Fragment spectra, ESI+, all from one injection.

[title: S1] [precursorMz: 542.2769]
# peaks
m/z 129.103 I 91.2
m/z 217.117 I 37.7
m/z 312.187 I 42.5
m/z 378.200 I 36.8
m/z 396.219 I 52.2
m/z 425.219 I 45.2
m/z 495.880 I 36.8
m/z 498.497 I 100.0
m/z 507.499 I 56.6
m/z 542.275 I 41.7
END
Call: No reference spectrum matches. Formula: undetermined. Losses from the precursor: C6H10O4 to 396.219. tR 3.5 min.

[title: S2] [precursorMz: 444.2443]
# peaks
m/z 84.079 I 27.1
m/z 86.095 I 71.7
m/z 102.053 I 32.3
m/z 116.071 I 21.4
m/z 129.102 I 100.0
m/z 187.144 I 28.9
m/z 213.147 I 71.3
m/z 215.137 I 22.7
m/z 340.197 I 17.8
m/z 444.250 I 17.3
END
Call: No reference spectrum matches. Formula: undetermined. Low-mass fragments fit 129.102 C6H13N2O+, 116.071 C5H10NO2+, 102.053 C4H8NO2+, 86.095 C5H12N+, 84.079 C5H10N+. Often a marker: 86.095 (leucine or isoleucine immonium), 84.079 (lysine or pipecolate immonium); isomers are possible. tR 3.5 min.

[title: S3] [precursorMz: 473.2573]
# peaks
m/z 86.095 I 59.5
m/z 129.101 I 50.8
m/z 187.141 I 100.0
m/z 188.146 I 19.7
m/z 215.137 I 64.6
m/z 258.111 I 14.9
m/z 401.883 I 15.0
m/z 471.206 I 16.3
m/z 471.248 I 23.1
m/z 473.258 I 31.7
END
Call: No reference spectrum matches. Tentative formulas, best first: C25H37N4O3S+ (75% of fragment height). Low-mass fragments fit 86.095 C5H12N+. Often a marker: 86.095 (leucine or isoleucine immonium); isomers are possible. tR 3.6 min.

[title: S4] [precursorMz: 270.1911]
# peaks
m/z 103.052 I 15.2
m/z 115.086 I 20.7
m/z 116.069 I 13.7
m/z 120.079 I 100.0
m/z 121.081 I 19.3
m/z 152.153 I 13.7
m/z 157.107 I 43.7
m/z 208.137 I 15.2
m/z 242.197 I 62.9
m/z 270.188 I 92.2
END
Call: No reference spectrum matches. Tentative formulas, best first: C12H24N5O2+ (50% of fragment height). Low-mass fragments fit 115.086 C5H11N2O+. tR 3.7 min.

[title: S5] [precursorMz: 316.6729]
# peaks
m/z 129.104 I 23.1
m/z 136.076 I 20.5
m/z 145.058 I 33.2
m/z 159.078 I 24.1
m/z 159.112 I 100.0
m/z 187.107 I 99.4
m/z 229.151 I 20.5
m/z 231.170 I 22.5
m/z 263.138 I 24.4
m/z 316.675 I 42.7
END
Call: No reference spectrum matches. Formula: undetermined. tR 3.7 min.

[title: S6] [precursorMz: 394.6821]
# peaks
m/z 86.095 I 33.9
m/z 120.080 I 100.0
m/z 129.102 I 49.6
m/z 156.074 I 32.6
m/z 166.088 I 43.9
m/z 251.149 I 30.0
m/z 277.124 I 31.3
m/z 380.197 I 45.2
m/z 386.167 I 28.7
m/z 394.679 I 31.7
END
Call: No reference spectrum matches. Formula: undetermined. Low-mass fragments fit 129.102 C6H13N2O+, 120.080 C8H10N+, 86.095 C5H12N+. Often a marker: 120.080 (phenylalanine immonium), 86.095 (leucine or isoleucine immonium); isomers are possible. tR 3.7 min.

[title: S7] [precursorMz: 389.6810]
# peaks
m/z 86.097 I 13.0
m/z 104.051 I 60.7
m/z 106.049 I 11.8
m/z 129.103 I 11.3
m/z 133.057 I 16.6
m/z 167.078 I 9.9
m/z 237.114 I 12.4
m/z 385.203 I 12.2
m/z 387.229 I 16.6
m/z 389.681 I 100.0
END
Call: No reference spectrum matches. Formula: undetermined. Low-mass fragments fit 106.049 C3H8NO3+, 86.097 C5H12N+. Often a marker: 86.097 (leucine or isoleucine immonium); isomers are possible. tR 3.7 min.

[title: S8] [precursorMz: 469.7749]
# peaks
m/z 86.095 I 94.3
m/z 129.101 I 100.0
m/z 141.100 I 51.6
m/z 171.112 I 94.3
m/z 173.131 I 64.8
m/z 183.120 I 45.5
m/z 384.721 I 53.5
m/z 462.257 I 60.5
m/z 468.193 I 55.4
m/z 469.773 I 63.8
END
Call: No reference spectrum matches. Formula: undetermined. Low-mass fragments fit 173.131 C13H17+, 86.095 C5H12N+. Often a marker: 86.095 (leucine or isoleucine immonium); isomers are possible. tR 3.7 min.

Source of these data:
Organism or sample type: Mus musculus
Acquired on: Bruker impact HD (Q-TOF)
Preparation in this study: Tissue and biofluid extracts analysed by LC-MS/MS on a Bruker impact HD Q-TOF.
Time: embryonic day 17.5
Data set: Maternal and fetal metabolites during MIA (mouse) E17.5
